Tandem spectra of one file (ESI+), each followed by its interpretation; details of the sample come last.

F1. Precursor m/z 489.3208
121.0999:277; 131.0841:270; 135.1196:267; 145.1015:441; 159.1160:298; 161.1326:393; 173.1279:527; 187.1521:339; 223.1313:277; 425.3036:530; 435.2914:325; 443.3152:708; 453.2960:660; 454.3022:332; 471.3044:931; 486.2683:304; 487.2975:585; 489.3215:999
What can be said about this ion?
The ion is C29H45O6+. RT 4.6 min.

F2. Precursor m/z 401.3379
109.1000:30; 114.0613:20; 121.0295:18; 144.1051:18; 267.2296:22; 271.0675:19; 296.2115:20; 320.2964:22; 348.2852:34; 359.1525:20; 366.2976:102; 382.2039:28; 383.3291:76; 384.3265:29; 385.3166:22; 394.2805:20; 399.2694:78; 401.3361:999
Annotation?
Ion formula probably C22H45N2O4+. A better scan would help confirm this. RT 4.7 min.

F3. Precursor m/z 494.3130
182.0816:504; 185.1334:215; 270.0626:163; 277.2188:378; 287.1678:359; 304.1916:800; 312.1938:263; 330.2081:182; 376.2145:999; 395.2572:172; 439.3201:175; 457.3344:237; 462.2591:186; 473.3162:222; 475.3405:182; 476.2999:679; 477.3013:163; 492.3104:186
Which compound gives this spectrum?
Ion formula probably C27H44NO7+. A better scan would help confirm this. RT 4.7 min.

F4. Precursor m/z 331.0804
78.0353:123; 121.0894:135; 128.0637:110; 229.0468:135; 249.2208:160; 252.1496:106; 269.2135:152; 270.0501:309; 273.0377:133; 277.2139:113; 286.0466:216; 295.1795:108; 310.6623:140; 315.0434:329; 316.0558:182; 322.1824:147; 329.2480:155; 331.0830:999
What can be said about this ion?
Ion formula probably C17H15O7+. RT 4.7 min.

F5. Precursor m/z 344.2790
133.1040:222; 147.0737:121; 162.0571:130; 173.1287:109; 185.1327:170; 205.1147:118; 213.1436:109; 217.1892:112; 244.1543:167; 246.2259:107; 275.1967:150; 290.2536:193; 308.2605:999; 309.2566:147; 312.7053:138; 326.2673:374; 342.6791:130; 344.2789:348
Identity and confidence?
The ion is C19H38NO4+. RT 4.7 min.

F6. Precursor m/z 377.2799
95.0872:48; 109.1019:57 [C8H13+]; 164.0681:41; 189.0931:38; 215.1120:47; 243.1738:46 [C17H23O+]; 271.1711:79; 278.1140:60; 288.1910:47; 339.2295:65; 342.2411:86 [C22H32NO2+]; 357.2437:41; 359.2693:485 [C22H35N2O2+]; 360.2735:111; 361.2824:38; 375.2115:42; 375.2695:62; 377.2805:999 [C22H37N2O3+ (precursor)]
Annotation?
Ion formula probably C22H37N2O3+. RT 4.7 min.

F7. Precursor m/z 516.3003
126.0231:258; 175.1481:152 [C13H19+]; 319.2406:249 [C24H31+]; 337.2514:258 [C24H33O+]; 338.2578:150 [C24H34O+•]; 382.2042:260 [C20H32NO4S+]; 399.2299:208; 437.3108:202; 462.2663:999 [C26H40NO4S+]; 463.2495:165 [C26H39O5S+]; 480.2820:426; 483.3047:197; 498.2853:265 [C26H44NO6S+]; 501.3229:374; 513.3128:211; 514.2416:152; 514.3382:188; 516.3035:208 [C26H46NO7S+ (precursor)]
What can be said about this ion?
Ion C26H46NO7S+, likely [M+H]+ of C26H45NO7S; structure open. Likely class: Steroids and steroid derivatives. RT 4.7 min.
Structure candidates for C26H45NO7S [M+H]+, most likely first: taurohyocholic acid, CC(CCC(=O)NCCS(=O)(=O)O)C1CCC2C3C(O)C(O)C4CC(O)CCC4(C)C3CCC12C 0.07; CC(CCC(=O)NCCS(=O)(=O)O)C1CCC2C3(O)CCC4CC(O)CCC4(C)C3CC(O)C12C 0.04; something else 0.89

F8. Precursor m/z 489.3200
133.1016:122 [C10H13+]; 144.0875:97; 171.1171:95 [C13H15+]; 175.1525:102; 221.1552:130 [C11H25O2S+]; 233.1543:122 [C15H21O2+]; 335.2335:129; 353.2473:413 [C24H33O2+]; 354.2512:130; 371.2561:999 [C24H35O3+]; 372.2566:110; 389.2704:114; 437.3287:93; 453.2957:227; 471.3074:147; 471.3489:121; 487.2149:121; 487.2984:204
Annotation?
Ion formula probably C26H49O6S+. A better scan would help confirm this. RT 4.7 min.

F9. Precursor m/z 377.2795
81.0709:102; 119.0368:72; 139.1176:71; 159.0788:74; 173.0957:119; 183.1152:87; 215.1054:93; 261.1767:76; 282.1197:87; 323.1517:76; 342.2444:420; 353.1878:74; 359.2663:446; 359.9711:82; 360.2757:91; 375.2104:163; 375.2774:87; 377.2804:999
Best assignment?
Ion formula probably C22H37N2O3+. RT 4.8 min.

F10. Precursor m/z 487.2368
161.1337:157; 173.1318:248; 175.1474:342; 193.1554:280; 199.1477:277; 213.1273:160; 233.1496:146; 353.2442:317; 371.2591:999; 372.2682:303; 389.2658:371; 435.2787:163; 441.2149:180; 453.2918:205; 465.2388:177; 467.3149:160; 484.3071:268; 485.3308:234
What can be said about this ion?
Ion formula probably C24H39O8S+. Some main peaks are unassigned, so the spectrum may be mixed. RT 4.8 min.

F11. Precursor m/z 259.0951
97.9982:44; 119.0489:65 [C8H7O+]; 121.0648:389 [C8H9O+]; 125.0875:55; 137.0612:59; 149.0590:999 [C9H9O2+]; 150.0627:87; 165.0521:266; 166.0572:169; 170.0936:38; 177.0667:38; 182.0786:49; 207.0771:49; 220.0635:67; 226.0888:52; 240.1163:49; 240.2148:53; 259.0973:484 [C15H15O4+ (precursor)]
Best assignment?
Ion C15H15O4+, likely [M+H]+ of C15H14O4; structure open. A better scan would help confirm this. RT 4.8 min.

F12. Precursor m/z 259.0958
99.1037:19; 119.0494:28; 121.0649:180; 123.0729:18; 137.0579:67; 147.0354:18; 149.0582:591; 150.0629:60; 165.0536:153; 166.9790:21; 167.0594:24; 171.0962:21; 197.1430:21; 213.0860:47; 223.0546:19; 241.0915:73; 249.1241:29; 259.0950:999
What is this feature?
The ion is C15H15O4+. A better scan would help confirm this. RT 4.8 min.

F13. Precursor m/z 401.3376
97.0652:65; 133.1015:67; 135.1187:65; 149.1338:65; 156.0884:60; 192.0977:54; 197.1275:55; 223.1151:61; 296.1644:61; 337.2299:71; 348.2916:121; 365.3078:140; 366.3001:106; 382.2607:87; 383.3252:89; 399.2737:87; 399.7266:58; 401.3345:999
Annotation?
Ion formula probably C22H45N2O4+. A better scan would help confirm this. RT 4.8 min.

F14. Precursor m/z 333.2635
81.0703:171 [C6H9+]; 83.0840:95; 95.0874:173; 109.1012:246 [C8H13+]; 123.1179:167; 125.0646:92; 135.1167:75 [C10H15+]; 137.1279:71; 147.1193:89; 174.1336:94; 237.1339:89; 261.2171:158; 279.2300:999 [C18H31O2+]; 280.2337:239; 281.2473:79; 297.2401:394 [C18H33O3+]; 298.2419:122; 331.0810:87
Identity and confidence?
The ion is C18H37O5+. A better scan would help confirm this. RT 4.8 min.
Structure candidates for C18H36O5 [M+H]+, most likely first: Isophloionolic acid, O=C(O)CCCCCCCC(O)C(O)CCCCCCCCO 0.11; 9,10,12-trihydroxyoctadecanoic acid, CCCCCCC(O)CC(O)C(O)CCCCCCCC(=O)O 0.04; 9,10,13-trihydroxystearic acid, CCCCCC(O)CCC(O)C(O)CCCCCCCC(=O)O 0.03; something else 0.82

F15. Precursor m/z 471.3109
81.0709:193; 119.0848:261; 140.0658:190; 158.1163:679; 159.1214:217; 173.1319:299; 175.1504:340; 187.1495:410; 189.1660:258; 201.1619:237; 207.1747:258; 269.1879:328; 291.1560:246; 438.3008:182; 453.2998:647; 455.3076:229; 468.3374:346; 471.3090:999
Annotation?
Ion formula probably C29H43O5+. RT 4.9 min.

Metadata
Source: Mus musculus
Instrument: maXis
Preparation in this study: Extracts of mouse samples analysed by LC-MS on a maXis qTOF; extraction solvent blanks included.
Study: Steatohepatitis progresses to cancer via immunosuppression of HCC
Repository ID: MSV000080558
